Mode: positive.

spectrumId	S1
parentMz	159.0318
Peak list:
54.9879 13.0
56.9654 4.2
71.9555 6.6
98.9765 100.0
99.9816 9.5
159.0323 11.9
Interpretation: Reads as inorganic or metal-containing ion. Estimated probability 0.80. RT 150 s.

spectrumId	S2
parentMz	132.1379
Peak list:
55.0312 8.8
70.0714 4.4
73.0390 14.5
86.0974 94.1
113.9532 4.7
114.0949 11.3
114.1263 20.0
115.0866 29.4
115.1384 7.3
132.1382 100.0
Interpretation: Mass differences fit H2O to 114.1263. By mass alone: 114.1263 C7H16N+, 86.0974 C5H12N+. Possible markers: 86.0974 (leucine or isoleucine immonium). No formula scored well. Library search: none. RT 155 s.

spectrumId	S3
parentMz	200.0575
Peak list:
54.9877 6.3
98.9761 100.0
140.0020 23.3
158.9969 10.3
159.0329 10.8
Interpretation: Likely calcium adduct ion: CaC7H14NO3+. Estimated probability 0.58. RT 46 s.

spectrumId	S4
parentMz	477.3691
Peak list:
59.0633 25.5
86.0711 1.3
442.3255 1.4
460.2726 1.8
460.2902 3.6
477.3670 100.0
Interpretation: Tentative composition C28H49N2O4+. This ion alone may not settle the call. RT 263 s.

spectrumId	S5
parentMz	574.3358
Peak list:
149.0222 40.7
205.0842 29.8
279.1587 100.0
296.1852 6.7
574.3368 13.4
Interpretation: Tentative composition C32H48NO8+. This ion alone may not settle the call. Estimated probability 0.84. RT 194 s.
Peaks:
  149.0222 C8H5O3+
  205.0842 C12H13O3+
  279.1587 C16H23O4+
  296.1852 C16H26NO4+
  574.3368 precursor

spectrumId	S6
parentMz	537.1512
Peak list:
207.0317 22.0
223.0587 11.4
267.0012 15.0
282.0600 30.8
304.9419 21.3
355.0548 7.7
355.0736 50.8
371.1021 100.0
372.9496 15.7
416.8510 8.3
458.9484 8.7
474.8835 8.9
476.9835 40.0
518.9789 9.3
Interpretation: Reads as siloxane background ion. This scan alone may not settle the call. Estimated probability 0.93. RT 177 s.

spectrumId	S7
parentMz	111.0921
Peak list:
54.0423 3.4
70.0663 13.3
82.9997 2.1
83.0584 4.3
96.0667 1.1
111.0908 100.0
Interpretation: Tentative composition C6H11N2+. Estimated probability 0.81. RT 145 s.
Peaks:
  70.0663 C4H8N+ (C2H3N lost)
  111.0908 precursor

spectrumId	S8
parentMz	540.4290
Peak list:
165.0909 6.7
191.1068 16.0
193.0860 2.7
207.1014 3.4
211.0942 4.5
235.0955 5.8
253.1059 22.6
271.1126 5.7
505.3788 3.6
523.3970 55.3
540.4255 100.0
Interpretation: Tentative composition C31H58NO6+. Estimated probability 0.69. RT 213 s.
Peaks:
  165.0909 C10H13O2+
  191.1068 C12H15O2+
  193.0860 C11H13O3+
  207.1014 C12H15O3+
  211.0942 C11H15O4+
  235.0955 C13H15O4+
  253.1059 C13H17O5+
  523.3970 C31H55O6+ (NH3 lost)
  540.4255 precursor

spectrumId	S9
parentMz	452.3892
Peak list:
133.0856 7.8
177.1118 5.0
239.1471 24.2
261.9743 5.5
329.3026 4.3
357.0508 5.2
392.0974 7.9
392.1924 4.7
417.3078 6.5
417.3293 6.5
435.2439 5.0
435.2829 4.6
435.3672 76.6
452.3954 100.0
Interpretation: Tentative composition C24H54NO6+. This scan alone may not settle the call. Estimated probability 0.64. RT 159 s.
Candidates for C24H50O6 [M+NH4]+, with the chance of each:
  CCCCCCCCCCCCCCOCCOCCOCCOCCOCCO (35%)
  none of these (65%)
Peaks:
  239.1471 C10H23O6+
  435.3672 C24H51O6+ (NH3 lost)
  452.3954 precursor

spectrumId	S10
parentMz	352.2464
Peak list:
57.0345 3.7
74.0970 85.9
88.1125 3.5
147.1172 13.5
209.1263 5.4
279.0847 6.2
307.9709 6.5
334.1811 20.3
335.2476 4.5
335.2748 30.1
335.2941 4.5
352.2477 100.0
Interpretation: By mass alone: 147.1172 C11H15+, 74.0970 C4H12N+. No formula scored well. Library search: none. RT 60 s.

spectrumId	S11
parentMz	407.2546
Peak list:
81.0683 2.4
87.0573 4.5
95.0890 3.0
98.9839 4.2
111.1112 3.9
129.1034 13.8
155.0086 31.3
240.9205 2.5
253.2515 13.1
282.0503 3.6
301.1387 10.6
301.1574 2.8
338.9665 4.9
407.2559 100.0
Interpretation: By mass alone: 129.1034 C6H13N2O+. No formula scored well. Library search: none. RT 107 s.

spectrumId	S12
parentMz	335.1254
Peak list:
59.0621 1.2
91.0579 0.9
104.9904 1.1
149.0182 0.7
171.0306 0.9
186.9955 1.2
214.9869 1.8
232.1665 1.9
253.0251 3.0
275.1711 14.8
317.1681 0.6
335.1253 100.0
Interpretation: Tentative composition C19H20NaO4+. RT 26 s.

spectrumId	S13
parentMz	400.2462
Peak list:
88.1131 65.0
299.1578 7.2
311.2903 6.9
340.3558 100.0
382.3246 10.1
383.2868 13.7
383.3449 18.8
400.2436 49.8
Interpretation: Ion formula C22H35NNaO4+; adduct and structure open. This ion alone may not settle the call. RT 310 s.

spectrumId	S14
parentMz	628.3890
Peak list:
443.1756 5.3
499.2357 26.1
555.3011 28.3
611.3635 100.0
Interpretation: Mass differences fit NH3 to 611.3635. Formula candidates: C29H58NO13+ 0.47. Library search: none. RT 356 s.

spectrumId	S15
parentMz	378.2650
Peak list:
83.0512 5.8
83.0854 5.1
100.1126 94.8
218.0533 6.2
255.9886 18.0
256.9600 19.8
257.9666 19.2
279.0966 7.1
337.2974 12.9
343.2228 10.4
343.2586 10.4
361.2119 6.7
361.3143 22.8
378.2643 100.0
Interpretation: Ion C22H36NO4+, likely [M+H]+ of C22H35NO4; structure open. This scan alone may not settle the call. Estimated probability 0.71. RT 134 s.
Peaks:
  83.0854 C6H11+
  100.1126 C6H14N+
  343.2228 C22H31O3+ (H2O + NH3 lost)
  378.2643 precursor

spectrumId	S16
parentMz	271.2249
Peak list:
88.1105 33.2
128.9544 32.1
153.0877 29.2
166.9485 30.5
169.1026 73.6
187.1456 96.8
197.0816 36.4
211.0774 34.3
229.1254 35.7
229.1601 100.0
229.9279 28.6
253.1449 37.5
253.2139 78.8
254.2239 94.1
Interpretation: Mass differences fit H2O to 253.2139. No formula scored well. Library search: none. RT 143 s.

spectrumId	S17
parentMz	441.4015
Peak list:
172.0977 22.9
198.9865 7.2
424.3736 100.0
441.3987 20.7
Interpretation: Mass differences fit NH3 to 424.3736. Formula candidates: C26H53N2O3+ 0.71. If right, neutral C26H52N2O3, [M+H]+. If C26H53N2O3+: fragments: 424.3736 C26H50NO3+, 172.0977 C8H14NO3+. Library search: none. RT 355 s.

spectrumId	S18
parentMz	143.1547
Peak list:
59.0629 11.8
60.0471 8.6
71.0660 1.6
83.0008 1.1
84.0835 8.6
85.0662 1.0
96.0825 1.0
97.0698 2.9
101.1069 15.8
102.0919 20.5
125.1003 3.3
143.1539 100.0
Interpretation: Tentative composition C8H19N2+. The call may need more than this one scan. RT 109 s.

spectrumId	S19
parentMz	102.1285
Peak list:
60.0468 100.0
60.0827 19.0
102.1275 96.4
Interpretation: Tentative composition C6H16N+. RT 135 s.

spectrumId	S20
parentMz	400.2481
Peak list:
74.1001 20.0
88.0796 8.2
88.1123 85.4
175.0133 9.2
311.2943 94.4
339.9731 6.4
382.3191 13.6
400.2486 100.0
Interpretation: Tentative composition C22H35NNaO4+. This ion alone may not settle the call. RT 168 s.

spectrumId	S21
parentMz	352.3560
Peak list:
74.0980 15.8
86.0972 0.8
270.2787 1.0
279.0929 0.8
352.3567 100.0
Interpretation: Tentative composition C23H46NO+. This scan alone may not settle the call. RT 304 s.

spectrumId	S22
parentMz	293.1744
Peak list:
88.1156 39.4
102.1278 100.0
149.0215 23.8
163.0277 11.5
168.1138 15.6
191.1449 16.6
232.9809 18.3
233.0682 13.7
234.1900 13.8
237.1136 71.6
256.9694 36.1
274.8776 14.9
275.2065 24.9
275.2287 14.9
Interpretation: Tentative composition C17H25O4+. Possibly formed in the source. RT 259 s.

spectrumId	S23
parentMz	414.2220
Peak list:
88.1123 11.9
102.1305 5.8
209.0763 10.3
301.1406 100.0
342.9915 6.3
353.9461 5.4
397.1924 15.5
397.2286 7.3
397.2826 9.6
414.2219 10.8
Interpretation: Mass differences fit NH3 to 397.1924. By mass alone: 88.1123 C5H14N+. Formula candidates: C19H32N3O7+ 0.49. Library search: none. RT 29 s.

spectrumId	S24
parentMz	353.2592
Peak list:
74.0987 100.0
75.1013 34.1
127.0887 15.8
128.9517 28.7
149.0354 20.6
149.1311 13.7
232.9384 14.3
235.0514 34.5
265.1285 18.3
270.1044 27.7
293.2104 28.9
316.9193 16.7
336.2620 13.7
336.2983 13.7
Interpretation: No formula scored well. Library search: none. RT 278 s.

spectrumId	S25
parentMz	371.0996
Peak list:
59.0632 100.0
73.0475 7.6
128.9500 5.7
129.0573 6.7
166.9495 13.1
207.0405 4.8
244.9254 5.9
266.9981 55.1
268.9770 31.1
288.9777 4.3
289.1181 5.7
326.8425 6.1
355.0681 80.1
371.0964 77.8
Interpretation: Reads as siloxane background ion. Estimated probability 0.95. RT 182 s.

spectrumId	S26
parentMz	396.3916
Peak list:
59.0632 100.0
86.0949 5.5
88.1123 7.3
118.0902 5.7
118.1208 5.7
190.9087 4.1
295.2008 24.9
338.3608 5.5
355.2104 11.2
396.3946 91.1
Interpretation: By mass alone: 118.1208 C6H16NO+, 88.1123 C5H14N+, 86.0949 C5H12N+. No formula scored well. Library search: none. RT 238 s.

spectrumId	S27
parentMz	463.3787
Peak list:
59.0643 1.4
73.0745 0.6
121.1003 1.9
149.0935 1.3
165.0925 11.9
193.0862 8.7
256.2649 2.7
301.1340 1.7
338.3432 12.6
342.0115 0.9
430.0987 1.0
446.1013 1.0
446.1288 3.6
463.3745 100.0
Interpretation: Tentative composition C27H52NaO4+. This ion alone may not settle the call. RT 321 s.

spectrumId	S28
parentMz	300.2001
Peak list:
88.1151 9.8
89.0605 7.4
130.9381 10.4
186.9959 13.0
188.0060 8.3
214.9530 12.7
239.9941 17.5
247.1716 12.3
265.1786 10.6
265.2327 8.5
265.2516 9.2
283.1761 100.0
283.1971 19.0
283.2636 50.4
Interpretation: By mass alone: 89.0605 C4H9O2+. No formula scored well. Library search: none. RT 258 s.

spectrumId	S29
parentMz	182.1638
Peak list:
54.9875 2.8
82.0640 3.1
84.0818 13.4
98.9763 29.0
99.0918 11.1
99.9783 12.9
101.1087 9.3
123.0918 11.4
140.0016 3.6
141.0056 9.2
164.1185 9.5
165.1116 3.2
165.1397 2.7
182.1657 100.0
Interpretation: Tentative composition C10H20N3+. The call may need more than this one scan. RT 79 s.

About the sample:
Sample origin: Mus musculus
Material: lipid standards
Run type: standard
Strain: C57BL/6
Dataset: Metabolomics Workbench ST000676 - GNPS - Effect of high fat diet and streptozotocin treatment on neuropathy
